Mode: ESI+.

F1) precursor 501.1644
strong (>30%): 501.1642 [C20H30NaO13+ precursor]
medium (5-30%): 137.0609 [C8H9O2+] 499.1718 203.0599 185.0810 221.0710 261.1121
weak (<5%): 153.0567 [C8H9O3+]
Annotation?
Tentative composition C20H30NaO13+. This scan alone may not settle the call. Confidence 0.66. RT = 133 s

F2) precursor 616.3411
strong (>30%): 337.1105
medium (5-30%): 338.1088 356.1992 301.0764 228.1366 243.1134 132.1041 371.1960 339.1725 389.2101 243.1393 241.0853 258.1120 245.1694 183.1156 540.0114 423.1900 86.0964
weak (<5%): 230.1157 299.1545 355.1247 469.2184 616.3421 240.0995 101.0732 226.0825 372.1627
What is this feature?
Fragments with one fitting formula: 132.1041 C6H14NO2+, 86.0964 C5H12N+. Formula candidates: C33H50N3O6S+, score 0.10. RT = 163 s

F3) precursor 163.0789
strong (>30%): 105.0372 [C4H9OS+ loss of C3H6O]
medium (5-30%): 95.0527 119.0051 77.0428 [C3H9S+ loss of C4H6O2] 106.0399 137.0156 100.9931 98.9781
weak (<5%): 56.9681
What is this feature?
Tentative composition C7H15O2S+. Possibly formed in the source. Confidence 0.52. RT = 201 s

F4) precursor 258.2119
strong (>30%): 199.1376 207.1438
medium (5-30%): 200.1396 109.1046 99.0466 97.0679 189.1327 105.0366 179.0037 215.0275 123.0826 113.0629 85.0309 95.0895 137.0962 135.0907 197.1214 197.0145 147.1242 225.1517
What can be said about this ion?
Losses from the precursor: C3H9N to 199.1376. RT = 215 s

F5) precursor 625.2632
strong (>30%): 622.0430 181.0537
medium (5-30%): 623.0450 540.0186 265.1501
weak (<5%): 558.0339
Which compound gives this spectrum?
Tentative composition C36H37N2O8+. This scan alone may not settle the call. Much of the strong signal is not assigned to this ion. RT = 228 s

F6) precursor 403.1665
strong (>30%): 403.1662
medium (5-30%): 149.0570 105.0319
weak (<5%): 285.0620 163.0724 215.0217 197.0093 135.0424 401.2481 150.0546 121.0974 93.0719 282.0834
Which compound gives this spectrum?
Fragments with one fitting formula: 93.0719 C7H9+. Formula candidates: C21H24FN2O5+, score 0.10. RT = 335 s

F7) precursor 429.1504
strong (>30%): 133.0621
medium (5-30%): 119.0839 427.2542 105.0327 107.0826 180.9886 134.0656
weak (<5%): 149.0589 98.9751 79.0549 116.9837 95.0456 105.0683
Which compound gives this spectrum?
Formula candidates: C18H25N2O10+, score 0.15. RT = 346 s

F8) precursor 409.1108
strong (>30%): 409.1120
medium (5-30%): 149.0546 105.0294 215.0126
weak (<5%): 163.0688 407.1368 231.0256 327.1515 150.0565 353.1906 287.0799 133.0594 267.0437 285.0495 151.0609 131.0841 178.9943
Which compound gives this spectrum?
No confident match or formula. RT = 383 s

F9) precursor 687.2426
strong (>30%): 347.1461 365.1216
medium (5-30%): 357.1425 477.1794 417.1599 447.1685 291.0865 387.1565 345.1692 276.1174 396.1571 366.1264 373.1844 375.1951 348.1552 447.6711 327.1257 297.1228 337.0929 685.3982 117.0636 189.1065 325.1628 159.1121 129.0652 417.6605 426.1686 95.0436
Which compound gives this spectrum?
Formula candidates: C38H39O12+, score 0.16. RT = 392 s

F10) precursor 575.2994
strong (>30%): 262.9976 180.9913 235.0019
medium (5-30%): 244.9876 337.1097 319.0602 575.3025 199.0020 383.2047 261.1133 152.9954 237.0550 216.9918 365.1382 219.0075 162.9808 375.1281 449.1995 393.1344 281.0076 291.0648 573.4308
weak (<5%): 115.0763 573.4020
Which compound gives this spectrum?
Formula candidates: C28H48O10P+, score 0.15. RT = 500 s

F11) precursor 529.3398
strong (>30%): 251.0558 [C12H11O6+] 151.0766 [C9H11O2+] 223.0609 [C11H11O5+] 269.0666 [C12H13O7+]
medium (5-30%): 195.0652 [C10H11O4+] 227.0911 [C11H15O5+] 252.0582 526.3839 153.0220 241.0734 [C11H13O6+] 251.1287 [C14H19O4+] 527.3809 227.1284 [C12H19O4+] 245.1384 [C12H21O5+] 199.0226 [C8H7O6+] 224.0644 171.0314 485.3654
weak (<5%): 125.0980 [C8H13O+] 486.3690 467.3525 283.1599 196.0729 152.0802 197.0863
Identity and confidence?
Tentative composition C28H49O9+. Confidence 0.51. RT = 521 s

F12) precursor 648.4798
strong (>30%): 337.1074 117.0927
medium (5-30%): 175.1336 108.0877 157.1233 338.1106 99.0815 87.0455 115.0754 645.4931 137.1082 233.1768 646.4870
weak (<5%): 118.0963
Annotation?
Fragments with one fitting formula: 137.1082 C8H13N2+, 87.0455 C4H7O2+. RT = 529 s

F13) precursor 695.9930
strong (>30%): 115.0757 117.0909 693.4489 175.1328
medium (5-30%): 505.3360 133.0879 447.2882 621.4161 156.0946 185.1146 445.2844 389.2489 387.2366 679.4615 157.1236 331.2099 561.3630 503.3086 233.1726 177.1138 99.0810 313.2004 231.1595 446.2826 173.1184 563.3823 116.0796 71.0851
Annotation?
Fragments with one fitting formula: 71.0851 C5H11+. RT = 549 s

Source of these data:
Organism: Homo sapiens
Instrument: maXis
Study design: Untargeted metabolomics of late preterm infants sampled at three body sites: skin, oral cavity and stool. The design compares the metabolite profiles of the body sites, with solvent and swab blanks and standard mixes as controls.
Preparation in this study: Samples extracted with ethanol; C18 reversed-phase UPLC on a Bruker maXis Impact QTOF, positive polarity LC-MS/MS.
Method: C18 RP-UPLC maXis Impact positive mode
Material: oral cavity swab
Clinical group: healthy late preterm infant
Keywords: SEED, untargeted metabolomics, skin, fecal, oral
